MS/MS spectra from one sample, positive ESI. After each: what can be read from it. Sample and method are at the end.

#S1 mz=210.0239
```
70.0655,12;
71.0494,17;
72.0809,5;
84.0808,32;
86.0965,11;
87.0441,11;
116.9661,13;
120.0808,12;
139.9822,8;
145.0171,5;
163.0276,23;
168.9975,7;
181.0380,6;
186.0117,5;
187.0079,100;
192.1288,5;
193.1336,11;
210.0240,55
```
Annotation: Not annotated. RT = 1.0 min

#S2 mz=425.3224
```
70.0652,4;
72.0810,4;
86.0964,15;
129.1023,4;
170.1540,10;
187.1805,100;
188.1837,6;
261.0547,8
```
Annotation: Small ions: 170.1540 C10H20NO+, 86.0964 C5H12N+. Tentative formulas, best first: C20H45N2O7+, score 0.10. RT = 0.9 min

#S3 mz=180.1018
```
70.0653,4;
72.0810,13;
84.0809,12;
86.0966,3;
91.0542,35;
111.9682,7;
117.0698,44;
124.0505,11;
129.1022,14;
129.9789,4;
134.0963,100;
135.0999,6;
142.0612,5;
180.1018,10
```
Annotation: Mass differences fit CH2O2 to 134.0963. Likely Homophenylalanine, NC(CCc1ccccc1)C(=O)O (C10H13NO2, [M+H]+). (p = 0.78). RT = 0.9 min.
Structure candidates for C10H13NO2 [M+H]+, most likely first: Homophenylalanine, NC(CCc1ccccc1)C(=O)O: 0.78; something else: 0.22

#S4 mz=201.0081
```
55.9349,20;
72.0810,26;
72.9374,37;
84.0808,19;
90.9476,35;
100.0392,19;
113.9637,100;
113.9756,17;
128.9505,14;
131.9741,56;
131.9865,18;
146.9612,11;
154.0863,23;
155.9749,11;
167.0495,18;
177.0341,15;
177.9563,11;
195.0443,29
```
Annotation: Reads as inorganic or metal-containing ion. (p = 0.80). RT = 1.0 min

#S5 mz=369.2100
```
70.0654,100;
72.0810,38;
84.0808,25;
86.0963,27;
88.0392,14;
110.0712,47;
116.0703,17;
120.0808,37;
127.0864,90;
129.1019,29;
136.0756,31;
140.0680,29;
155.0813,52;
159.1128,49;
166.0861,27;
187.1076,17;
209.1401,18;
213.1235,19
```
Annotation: Small ions: 155.0813 C7H11N2O2+, 127.0864 C6H11N2O+, 70.0654 C4H8N+. RT = 1.0 min

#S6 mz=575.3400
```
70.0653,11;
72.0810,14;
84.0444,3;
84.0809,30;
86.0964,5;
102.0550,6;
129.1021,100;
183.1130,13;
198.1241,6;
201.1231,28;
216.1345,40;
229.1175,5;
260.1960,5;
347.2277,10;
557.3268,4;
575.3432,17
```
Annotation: Ion formula probably C25H47N6O9+. (p = 0.76). RT = 1.0 min

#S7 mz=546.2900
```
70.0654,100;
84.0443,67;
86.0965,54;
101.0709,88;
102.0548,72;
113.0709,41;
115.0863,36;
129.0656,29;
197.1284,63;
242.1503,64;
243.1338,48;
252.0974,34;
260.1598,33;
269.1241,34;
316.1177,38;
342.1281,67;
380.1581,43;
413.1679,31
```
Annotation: Small ions: 102.0548 C4H8NO2+, 101.0709 C4H9N2O+, 70.0654 C4H8N+. RT = 0.9 min

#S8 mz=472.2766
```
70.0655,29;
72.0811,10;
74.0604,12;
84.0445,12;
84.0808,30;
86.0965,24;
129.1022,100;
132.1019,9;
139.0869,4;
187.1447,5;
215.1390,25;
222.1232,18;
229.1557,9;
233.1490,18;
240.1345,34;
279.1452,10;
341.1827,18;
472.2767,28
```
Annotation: Ion C21H38N5O7+, likely [M+H]+ of C21H37N5O7; structure open. (p = 0.73). RT = 1.0 min

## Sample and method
Source: Homo sapiens
Mass spectrometer: Q Exactive
Preparation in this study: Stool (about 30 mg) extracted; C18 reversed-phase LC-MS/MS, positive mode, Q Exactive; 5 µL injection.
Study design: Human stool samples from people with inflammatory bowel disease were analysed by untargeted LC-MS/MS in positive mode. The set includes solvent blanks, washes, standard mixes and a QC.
Material: feces
Method: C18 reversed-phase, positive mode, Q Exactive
Clinical group: inflammatory bowel disease
Study: SEED - Hyperbaric
Accession: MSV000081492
